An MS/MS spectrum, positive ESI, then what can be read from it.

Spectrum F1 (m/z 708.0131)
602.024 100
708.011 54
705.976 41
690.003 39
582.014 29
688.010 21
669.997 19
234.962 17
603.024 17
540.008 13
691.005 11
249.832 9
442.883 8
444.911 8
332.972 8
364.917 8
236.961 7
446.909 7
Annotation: Mass differences fit H2O to 690.003, HF to 688.010. Retention 23 s.

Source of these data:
Organism: Kyphosus
MS platform: maXis
Study design: Untargeted LC-MS/MS of digesta from gut subsections of Kyphosus fish (stomach, midgut, hindgut, pyloric caeca) to describe how gut metabolomes change along the gastrointestinal tract. The design is observational, with five fish sampled at several gut positions, paired with 16S microbiota profiling.
This injection: material: gut digesta; method: polar C18, ESI positive, DDA, maXis HD; extract: 50% MeOH/H2O; gut section: stomach
Title: Fishgut Samples from Kona June 2019
Repository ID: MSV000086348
